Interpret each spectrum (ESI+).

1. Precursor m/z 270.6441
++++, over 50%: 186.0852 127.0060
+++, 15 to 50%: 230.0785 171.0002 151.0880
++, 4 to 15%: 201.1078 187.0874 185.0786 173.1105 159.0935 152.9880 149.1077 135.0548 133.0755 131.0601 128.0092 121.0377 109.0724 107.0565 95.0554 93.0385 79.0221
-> No confident formula. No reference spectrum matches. It comes off at 3.4 min.

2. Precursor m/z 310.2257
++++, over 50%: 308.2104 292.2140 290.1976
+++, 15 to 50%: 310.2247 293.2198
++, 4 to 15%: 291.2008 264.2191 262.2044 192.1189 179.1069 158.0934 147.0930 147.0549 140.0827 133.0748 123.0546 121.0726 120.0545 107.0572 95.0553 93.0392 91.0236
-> Neutral losses: H2O to 292.2140, CH2O2 to 264.2191. No confident formula. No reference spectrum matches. It comes off at 3.5 min.

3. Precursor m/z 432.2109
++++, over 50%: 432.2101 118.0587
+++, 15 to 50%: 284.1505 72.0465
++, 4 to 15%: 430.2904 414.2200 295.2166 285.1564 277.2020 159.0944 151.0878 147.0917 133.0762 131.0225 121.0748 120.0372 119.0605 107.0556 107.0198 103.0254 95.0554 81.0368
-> Fragments with one fitting formula: 147.0917 C9H11N2+, 133.0762 C8H9N2+. No confident formula. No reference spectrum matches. It comes off at 3.7 min.

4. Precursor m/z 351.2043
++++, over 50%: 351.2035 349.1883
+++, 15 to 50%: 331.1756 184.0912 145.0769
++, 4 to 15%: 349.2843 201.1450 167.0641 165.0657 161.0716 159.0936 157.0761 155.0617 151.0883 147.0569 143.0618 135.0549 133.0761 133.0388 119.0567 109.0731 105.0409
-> Fragments with one fitting formula: 157.0761 C10H9N2+, 133.0761 C8H9N2+. No confident formula. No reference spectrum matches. It comes off at 3.7 min.

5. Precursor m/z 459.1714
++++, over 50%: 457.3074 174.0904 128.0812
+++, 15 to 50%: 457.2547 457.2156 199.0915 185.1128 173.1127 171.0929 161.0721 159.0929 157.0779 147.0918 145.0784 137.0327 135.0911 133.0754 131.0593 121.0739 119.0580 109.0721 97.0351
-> Fragments with one fitting formula: 147.0918 C9H11N2+, 135.0911 C8H11N2+, 133.0754 C8H9N2+, 128.0812 C5H10N3O+. No confident formula. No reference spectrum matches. It comes off at 3.8 min.

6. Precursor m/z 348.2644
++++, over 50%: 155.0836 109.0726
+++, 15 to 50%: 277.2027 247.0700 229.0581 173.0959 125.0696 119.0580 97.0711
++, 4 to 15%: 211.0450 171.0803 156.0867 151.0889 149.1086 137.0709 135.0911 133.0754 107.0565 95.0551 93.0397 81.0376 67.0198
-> Fragments with one fitting formula: 135.0911 C8H11N2+, 133.0754 C8H9N2+. No confident formula. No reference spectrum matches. It comes off at 3.8 min.

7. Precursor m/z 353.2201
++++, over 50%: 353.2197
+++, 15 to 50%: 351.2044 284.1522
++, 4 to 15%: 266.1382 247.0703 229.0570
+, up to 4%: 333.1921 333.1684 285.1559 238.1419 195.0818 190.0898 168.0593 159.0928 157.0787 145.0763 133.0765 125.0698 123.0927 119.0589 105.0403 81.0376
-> Ion formula probably C20H30N2NaO2+. This scan alone may not settle the call. It comes off at 3.8 min.

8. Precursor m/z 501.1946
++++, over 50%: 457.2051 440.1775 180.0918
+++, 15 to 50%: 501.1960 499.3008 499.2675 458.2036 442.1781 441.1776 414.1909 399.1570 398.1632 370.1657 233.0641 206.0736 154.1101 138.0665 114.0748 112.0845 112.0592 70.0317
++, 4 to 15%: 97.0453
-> Neutral losses: CO2 to 457.2051. No confident formula. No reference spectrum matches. It comes off at 3.9 min.

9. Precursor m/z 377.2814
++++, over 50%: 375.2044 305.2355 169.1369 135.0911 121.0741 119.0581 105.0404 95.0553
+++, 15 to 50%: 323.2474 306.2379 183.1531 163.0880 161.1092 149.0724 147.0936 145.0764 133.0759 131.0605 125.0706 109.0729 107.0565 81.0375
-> Fragments with one fitting formula: 145.0764 C9H9N2+, 135.0911 C8H11N2+, 133.0759 C8H9N2+, 131.0605 C8H7N2+. No confident formula. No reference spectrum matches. It comes off at 3.9 min.

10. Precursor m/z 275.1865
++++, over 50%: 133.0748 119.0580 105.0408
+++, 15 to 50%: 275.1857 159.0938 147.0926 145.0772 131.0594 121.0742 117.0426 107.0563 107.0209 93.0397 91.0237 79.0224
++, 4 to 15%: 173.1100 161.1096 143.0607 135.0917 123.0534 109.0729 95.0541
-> Fragments with one fitting formula: 143.0607 C9H7N2+, 135.0917 C8H11N2+. No confident formula. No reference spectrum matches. It comes off at 3.9 min.

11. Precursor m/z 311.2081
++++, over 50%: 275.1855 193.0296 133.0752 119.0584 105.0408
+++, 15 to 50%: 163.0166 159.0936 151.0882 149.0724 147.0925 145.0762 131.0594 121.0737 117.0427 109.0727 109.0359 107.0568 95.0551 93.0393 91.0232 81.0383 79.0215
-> Neutral losses: 2 H2O to 275.1855. Fragments with one fitting formula: 145.0762 C9H9N2+, 133.0752 C8H9N2+. No confident formula. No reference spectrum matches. It comes off at 3.9 min.

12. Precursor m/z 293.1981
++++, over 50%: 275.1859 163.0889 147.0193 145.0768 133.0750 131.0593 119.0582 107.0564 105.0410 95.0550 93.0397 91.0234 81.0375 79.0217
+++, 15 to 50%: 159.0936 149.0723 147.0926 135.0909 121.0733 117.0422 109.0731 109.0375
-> Neutral losses: H2O to 275.1859. Fragments with one fitting formula: 135.0909 C8H11N2+. No confident formula. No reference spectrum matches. It comes off at 3.9 min.

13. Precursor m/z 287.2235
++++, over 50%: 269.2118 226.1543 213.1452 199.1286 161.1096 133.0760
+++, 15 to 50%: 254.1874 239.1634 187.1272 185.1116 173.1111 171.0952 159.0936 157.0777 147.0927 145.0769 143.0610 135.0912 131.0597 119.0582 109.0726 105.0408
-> Neutral losses: H2O to 269.2118. Fragments with one fitting formula: 135.0912 C8H11N2+, 133.0760 C8H9N2+, 131.0597 C8H7N2+. No confident formula. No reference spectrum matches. It comes off at 3.9 min.

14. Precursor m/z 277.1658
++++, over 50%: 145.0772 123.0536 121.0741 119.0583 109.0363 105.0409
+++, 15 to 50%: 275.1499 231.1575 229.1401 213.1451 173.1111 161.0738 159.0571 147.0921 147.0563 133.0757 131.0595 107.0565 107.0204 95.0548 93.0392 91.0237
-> Fragments with one fitting formula: 147.0921 C9H11N2+, 133.0757 C8H9N2+, 131.0595 C8H7N2+. No confident formula. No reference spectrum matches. It comes off at 3.9 min.

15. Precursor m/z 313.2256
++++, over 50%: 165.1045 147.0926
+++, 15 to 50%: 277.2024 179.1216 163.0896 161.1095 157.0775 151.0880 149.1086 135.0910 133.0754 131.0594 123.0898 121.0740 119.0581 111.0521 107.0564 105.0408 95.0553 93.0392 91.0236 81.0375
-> Fragments with one fitting formula: 135.0910 C8H11N2+, 133.0754 C8H9N2+. No confident formula. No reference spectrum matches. It comes off at 4.0 min.

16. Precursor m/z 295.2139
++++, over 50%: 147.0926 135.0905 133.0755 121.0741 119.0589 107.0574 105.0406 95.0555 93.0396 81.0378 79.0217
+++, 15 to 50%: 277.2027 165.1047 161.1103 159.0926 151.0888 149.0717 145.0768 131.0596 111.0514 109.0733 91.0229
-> Neutral losses: H2O to 277.2027. Fragments with one fitting formula: 133.0755 C8H9N2+, 131.0596 C8H7N2+. No confident formula. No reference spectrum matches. It comes off at 4.0 min.

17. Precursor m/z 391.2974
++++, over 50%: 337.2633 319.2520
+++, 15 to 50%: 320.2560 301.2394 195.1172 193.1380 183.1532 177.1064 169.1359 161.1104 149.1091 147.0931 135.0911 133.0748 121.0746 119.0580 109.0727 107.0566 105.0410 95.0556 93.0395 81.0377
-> Neutral losses: 3 H2O to 337.2633. Fragments with one fitting formula: 135.0911 C8H11N2+. No confident formula. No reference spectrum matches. It comes off at 4.0 min.

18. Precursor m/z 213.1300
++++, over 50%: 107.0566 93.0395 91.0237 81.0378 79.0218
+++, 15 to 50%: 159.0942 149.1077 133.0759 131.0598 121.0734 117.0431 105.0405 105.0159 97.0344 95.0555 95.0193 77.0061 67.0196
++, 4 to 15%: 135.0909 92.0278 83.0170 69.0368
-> No confident formula. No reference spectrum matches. It comes off at 4.0 min.

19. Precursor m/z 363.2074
++++, over 50%: 147.0202
+++, 15 to 50%: 135.0911 [C8H11N2+] 123.0541 119.0220 [C4H4N2NaO+] 107.0564
++, 4 to 15%: 361.2253 277.0883 227.1580 219.0822 201.0735 185.1121 171.0949 159.0941 149.0713 [C8H9N2O+] 147.0931 145.0770 [C9H9N2+] 135.0555 [C7H7N2O+] 133.0759 [C8H9N2+] 123.0916 [C7H11N2+] 119.0568 109.0365 [C3H6N2NaO+] 93.0395
-> Ion formula probably C21H28N2NaO2+. This ion alone may not settle the call. It comes off at 4.1 min.

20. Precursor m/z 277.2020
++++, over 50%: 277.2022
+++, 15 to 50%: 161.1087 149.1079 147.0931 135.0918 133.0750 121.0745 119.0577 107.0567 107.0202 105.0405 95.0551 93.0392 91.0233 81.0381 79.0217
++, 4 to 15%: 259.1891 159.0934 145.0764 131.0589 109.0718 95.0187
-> Fragments with one fitting formula: 145.0764 C9H9N2+, 135.0918 C8H11N2+. No confident formula. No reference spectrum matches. It comes off at 4.1 min.

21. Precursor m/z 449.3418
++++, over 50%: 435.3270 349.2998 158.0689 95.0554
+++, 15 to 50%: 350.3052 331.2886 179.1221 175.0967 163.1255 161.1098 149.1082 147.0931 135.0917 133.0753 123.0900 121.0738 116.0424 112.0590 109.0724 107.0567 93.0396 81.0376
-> Fragments with one fitting formula: 135.0917 C8H11N2+, 133.0753 C8H9N2+. No confident formula. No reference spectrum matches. It comes off at 4.1 min.

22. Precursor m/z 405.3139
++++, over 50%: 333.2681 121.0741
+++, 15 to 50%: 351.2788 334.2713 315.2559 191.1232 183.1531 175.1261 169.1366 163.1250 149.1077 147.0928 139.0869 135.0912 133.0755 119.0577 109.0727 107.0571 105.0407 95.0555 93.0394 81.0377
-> Fragments with one fitting formula: 149.1077 C9H13N2+, 139.0869 C7H11N2O+, 135.0912 C8H11N2+, 133.0755 C8H9N2+. No confident formula. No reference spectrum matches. It comes off at 4.2 min.

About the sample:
Organism or sample type: Atheniella aurantiidisca
Acquired on: impact HD
Study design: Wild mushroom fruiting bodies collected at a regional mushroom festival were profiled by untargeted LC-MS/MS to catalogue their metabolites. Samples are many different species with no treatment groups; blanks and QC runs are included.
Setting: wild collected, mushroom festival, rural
Extract: methanol
Material: mushroom fruiting body tissue
Data set: Mount Pisgah Mushrooms 2019 Samples
Keywords: Mushrooms, Mount Pisgah
